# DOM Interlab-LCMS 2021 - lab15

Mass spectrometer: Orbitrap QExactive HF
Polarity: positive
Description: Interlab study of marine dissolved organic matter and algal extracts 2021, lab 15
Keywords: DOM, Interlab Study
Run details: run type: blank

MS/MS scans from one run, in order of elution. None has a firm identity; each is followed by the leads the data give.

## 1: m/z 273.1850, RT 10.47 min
117.070 / 24 C9H9+ | 121.102 / 20 C9H13+ | 131.085 / 44 C10H11+ | 145.101 / 24 C11H13+ | 147.117 / 26 C11H15+ | 157.101 / 37 C12H13+ | 161.096 / 23 C11H13O+ | 171.116 / 24 | 175.112 / 33 C12H15O+ loss of C6H10O | 185.133 / 33 C14H17+ loss of C4H8O2 | 213.127 / 39 C15H17O+ loss of C3H8O | 237.164 / 41 C18H21+ loss of 2 H2O | 255.174 / 77 | 273.184 / 999 precursor
ID: Composition C18H25O2+; not identified further.

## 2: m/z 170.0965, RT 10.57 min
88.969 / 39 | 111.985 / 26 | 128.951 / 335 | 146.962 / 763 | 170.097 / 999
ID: Best ion formula, uncertain: C12H12N+.

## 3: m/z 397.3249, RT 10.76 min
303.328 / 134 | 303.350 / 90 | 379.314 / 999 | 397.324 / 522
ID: Candidate ion formulas, none certain: C23H45N2OS+ (48% of fragment height).

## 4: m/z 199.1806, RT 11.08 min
63.076 / 64 | 73.008 / 67 | 73.102 / 68 C5H13+ | 74.097 / 977 C4H12N+ | 100.076 / 355 C5H10NO+ loss of C6H13N | 123.943 / 65 | 128.062 / 89 | 139.040 / 70 | 143.086 / 181 | 156.094 / 113 | 157.102 / 140 | 158.154 / 88 C9H20NO+ loss of C2H3N | 171.081 / 154 | 171.117 / 155 | 184.089 / 99 | 199.181 / 999 precursor
ID: Likely formula C11H22N2O ([M+H]+, ion C11H23N2O+).

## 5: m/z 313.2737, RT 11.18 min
56.978 / 29 | 57.034 / 78 C3H5O+ | 57.071 / 245 C4H9+ | 69.070 / 41 C5H9+ | 71.086 / 177 C5H11+ | 80.910 / 30 | 81.070 / 80 C6H9+ | 83.086 / 74 C6H11+ | 85.102 / 160 C6H13+ | 95.086 / 118 C7H11+ | 97.102 / 51 C7H13+ | 109.102 / 71 C8H13+ | 122.974 / 30 | 123.117 / 33 C9H15+ | 141.940 / 28 | 257.247 / 45 | 295.094 / 30 | 298.864 / 34 | 302.291 / 30 | 303.331 / 53 | 303.348 / 36 | 313.274 / 999 precursor
ID: Probably MG 16:0, C19H38O4, as [M+H-H2O]+.

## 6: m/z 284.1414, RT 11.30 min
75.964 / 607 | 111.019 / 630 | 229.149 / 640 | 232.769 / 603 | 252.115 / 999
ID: [M+H]+ of C15H22ClNO2: Metolachlor, CCc1cccc(C)c1N(C(=O)CCl)C(C)COC.

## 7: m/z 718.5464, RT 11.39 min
60.045 / 220 C2H6NO+ | 85.029 / 92 C4H5O2+ | 95.086 / 82 C7H11+ | 102.056 / 57 C4H8NO2+ | 110.104 / 47 | 110.141 / 50 | 131.034 / 87 C5H7O4+ | 155.034 / 124 C7H7O4+ | 172.060 / 52 C7H10NO4+ | 173.045 / 75 C7H9O5+ | 223.824 / 62 | 254.284 / 51 C17H36N+ | 266.285 / 97 C18H36N+ | 284.295 / 999 C18H38NO+ | 303.332 / 76 | 326.306 / 135 C20H40NO2+ | 408.045 / 49 | 413.065 / 46 | 438.323 / 65 | 456.333 / 65 C25H46NO6+ | 474.342 / 330 | 718.546 / 170 precursor
ID: Best ion formula, uncertain: C39H76NO10+.

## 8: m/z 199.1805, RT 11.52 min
74.097 / 999 C4H12N+ | 89.030 / 56 | 100.076 / 320 C5H10NO+ loss of C6H13N | 110.973 / 63 | 125.945 / 68 | 143.085 / 131 | 157.101 / 141 | 171.081 / 173 | 171.117 / 145 | 176.980 / 67 | 199.180 / 938 precursor
ID: Likely formula C11H22N2O ([M+H]+, ion C11H23N2O+).

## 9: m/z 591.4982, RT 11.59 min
57.071 / 174 C4H9+ | 67.055 / 125 C5H7+ | 69.071 / 235 C5H9+ | 71.086 / 190 C5H11+ | 81.070 / 247 C6H9+ | 83.086 / 170 C6H11+ | 85.102 / 101 C6H13+ | 93.071 / 108 C7H9+ | 95.086 / 308 C7H11+ | 107.086 / 103 C8H11+ | 109.102 / 173 C8H13+ | 121.102 / 165 C9H13+ | 135.117 / 193 C10H15+ | 153.128 / 498 C10H17O+ | 169.159 / 141 C11H21O+ | 183.138 / 299 C11H19O2+ | 251.237 / 192 C17H31O+ | 261.221 / 104 | 279.232 / 554 C18H31O2+ | 303.335 / 120 | 313.274 / 96 C19H37O3+ | 591.499 / 999 precursor
ID: Best ion formula, uncertain: C37H67O5+.

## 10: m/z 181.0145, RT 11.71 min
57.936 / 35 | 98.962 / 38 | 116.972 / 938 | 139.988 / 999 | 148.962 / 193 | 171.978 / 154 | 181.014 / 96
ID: Likely inorganic or metal-containing ion.

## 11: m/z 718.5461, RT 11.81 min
60.045 / 230 C2H6NO+ | 83.086 / 49 C6H11+ | 85.029 / 51 C4H5O2+ | 95.086 / 51 C7H11+ | 97.102 / 61 C7H13+ | 109.102 / 52 C8H13+ | 113.024 / 62 C5H5O3+ | 131.034 / 80 C5H7O4+ | 155.034 / 103 C7H7O4+ | 172.061 / 54 C7H10NO4+ | 173.045 / 138 C7H9O5+ | 254.284 / 108 C17H36N+ | 266.285 / 177 C18H36N+ | 284.295 / 999 C18H38NO+ | 303.344 / 87 | 326.306 / 128 C20H40NO2+ | 408.381 / 56 | 438.320 / 94 | 456.331 / 81 | 474.342 / 354 | 528.500 / 74 C32H66NO4+ | 718.548 / 195 precursor
ID: Best ion formula, uncertain: C39H76NO10+.

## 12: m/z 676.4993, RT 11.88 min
60.045 / 279 C2H6NO+ | 81.070 / 87 C6H9+ | 83.086 / 44 C6H11+ | 95.086 / 71 C7H11+ | 97.102 / 95 C7H13+ | 102.055 / 57 C4H8NO2+ | 131.034 / 61 C5H7O4+ | 141.019 / 92 C6H5O4+ | 236.077 / 55 C8H14NO7+ | 240.268 / 79 | 254.284 / 82 | 266.284 / 227 C18H36N+ | 284.295 / 999 C18H38NO+ | 303.329 / 85 | 303.349 / 74 | 326.305 / 139 | 442.316 / 130 | 460.327 / 723 C24H46NO7+ | 500.466 / 79 | 606.051 / 48 | 638.119 / 44 | 676.497 / 163 precursor
ID: Likely formula C36H69NO10 ([M+H]+, ion C36H70NO10+).

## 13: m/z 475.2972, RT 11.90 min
56.920 / 60 | 57.015 / 57 | 104.075 / 67 | 154.003 / 60 | 163.842 / 69 | 250.749 / 67 | 251.047 / 617 C12H12O4P+ | 303.329 / 225 | 303.349 / 120 | 307.110 / 799 C16H20O4P+ | 363.172 / 999 C20H28O4P+ | 419.235 / 196 C24H36O4P+ loss of C4H8 | 433.000 / 63
ID: Tentatively bis(2,4-ditert-butylphenyl) hydrogen phosphate, CC(C)(C)c1ccc(OP(=O)(O)Oc2ccc(C(C)(C)C)cc2C(C)(C)C)c(C(C)(C)C)c1 (C28H43O4P, [M+H]+). Likely class: Organic phosphoric acids and derivatives.
Possible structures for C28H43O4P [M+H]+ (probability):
bis(2,4-ditert-butylphenyl) hydrogen phosphate, CC(C)(C)c1ccc(OP(=O)(O)Oc2ccc(C(C)(C)C)cc2C(C)(C)C)c(C(C)(C)C)c1 57%
other 43%

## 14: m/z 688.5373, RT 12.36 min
57.071 / 65 C4H9+ | 60.045 / 211 C2H6NO+ | 67.055 / 71 C5H7+ | 89.060 / 117 | 95.086 / 150 C7H11+ | 133.086 / 155 | 141.018 / 80 C6H5O4+ | 154.915 / 55 | 236.076 / 59 | 240.268 / 61 | 254.284 / 134 C17H36N+ | 266.285 / 261 C18H36N+ | 284.295 / 999 C18H38NO+ | 303.333 / 103 | 326.305 / 128 C20H40NO2+ | 367.307 / 83 | 442.316 / 134 C24H44NO6+ | 460.327 / 592 C24H46NO7+ | 492.063 / 54 | 494.493 / 87 C32H64NO2+ | 512.504 / 71 C32H66NO3+ | 688.535 / 391 precursor
ID: Tentatively alpha-glucuronyl ceramide, CCCCCCCCCCCCCCCC(O)C(COC1OC(C(=O)O)C(O)C(O)C1O)NC(=O)CCCCCCCCCCCCC or a related isomer (C38H73NO9, [M+H]+).
Possible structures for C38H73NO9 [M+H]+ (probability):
alpha-glucuronyl ceramide, CCCCCCCCCCCCCCCC(O)C(COC1OC(C(=O)O)C(O)C(O)C1O)NC(=O)CCCCCCCCCCCCC 68%
CCCCCCCCCCCCCCCC(O)C(NC(=O)CCCCCCCCCCCCC)C(O)C1OC(C(=O)O)C(O)C(O)C1O 3%
other 29%

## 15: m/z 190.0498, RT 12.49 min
149.023 / 999 C8H5O3+ loss of C2H3N | 167.055 / 33 | 190.050 / 85 precursor
ID: Best ion formula, uncertain: C10H8NO3+.
